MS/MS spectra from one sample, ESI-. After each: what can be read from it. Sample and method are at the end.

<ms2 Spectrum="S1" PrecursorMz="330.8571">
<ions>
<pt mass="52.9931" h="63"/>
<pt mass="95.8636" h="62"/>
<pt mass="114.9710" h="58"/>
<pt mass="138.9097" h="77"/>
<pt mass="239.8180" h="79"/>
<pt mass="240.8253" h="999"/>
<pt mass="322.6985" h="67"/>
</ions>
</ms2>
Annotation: Likely inorganic or metal-containing ion. A better scan would help confirm this. (p = 0.78). RT 17.3 min. CE 21.5.

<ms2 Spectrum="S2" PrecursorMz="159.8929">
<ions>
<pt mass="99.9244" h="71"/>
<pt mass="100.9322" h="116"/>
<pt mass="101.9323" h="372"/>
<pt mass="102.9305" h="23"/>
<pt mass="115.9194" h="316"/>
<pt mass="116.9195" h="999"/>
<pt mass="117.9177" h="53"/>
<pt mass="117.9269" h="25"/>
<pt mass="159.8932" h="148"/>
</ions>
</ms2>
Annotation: Likely inorganic or metal-containing ion. (p = 0.80) The spectrum may be mixed. RT 17.4 min. CE 21.5.

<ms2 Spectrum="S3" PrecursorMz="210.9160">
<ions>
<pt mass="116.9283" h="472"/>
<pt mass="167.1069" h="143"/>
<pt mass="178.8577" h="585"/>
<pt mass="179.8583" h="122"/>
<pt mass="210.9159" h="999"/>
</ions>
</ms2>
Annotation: Likely inorganic or metal-containing ion. (p = 0.80). RT 17.3 min. CE 21.5.

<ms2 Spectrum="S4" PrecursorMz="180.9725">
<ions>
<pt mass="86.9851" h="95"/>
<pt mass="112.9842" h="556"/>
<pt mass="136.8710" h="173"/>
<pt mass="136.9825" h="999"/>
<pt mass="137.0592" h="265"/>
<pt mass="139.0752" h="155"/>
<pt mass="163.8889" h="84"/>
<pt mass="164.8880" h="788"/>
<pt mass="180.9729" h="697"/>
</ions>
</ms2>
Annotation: Likely inorganic or metal-containing ion. (p = 0.80) The spectrum may be mixed. RT 17.3 min. CE 21.5.

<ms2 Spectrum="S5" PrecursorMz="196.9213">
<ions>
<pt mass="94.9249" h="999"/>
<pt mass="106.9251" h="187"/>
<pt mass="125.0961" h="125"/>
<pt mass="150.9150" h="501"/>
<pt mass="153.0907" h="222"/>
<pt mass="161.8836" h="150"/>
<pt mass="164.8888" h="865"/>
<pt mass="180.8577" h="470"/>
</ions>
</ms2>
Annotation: Likely inorganic or metal-containing ion. (p = 0.80) The spectrum may be mixed. RT 17.3 min. CE 21.5.

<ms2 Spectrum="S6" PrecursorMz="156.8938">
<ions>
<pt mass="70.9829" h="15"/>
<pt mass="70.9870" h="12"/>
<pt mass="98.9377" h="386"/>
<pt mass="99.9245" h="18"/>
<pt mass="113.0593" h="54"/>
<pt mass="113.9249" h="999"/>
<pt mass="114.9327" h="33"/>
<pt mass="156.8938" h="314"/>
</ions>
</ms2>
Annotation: Likely inorganic or metal-containing ion. (p = 0.80) The spectrum may be mixed. RT 17.4 min. CE 21.5.

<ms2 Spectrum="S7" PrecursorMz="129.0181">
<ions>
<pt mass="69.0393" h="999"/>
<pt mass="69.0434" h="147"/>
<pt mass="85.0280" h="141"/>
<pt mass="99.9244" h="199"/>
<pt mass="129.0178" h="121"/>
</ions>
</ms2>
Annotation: Likely inorganic or metal-containing ion. A better scan would help confirm this. (p = 0.78) The spectrum may be mixed. RT 17.3 min. CE 21.5.

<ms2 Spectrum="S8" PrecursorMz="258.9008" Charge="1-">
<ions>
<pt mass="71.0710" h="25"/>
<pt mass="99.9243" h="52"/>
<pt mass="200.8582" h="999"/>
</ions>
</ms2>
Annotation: Likely inorganic or metal-containing ion. A better scan would help confirm this. (p = 0.78). RT 17.4 min. CE 21.5.

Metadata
Species: Solanum lycopersicum
Mass spectrometer: Thermo Q Exactive Plus Orbitrap
Extract: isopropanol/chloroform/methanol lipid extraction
Treatment: control (no waterlogging)
Strain: Moneymaker
Method: C30 reversed phase, negative mode
Material: roots
Title: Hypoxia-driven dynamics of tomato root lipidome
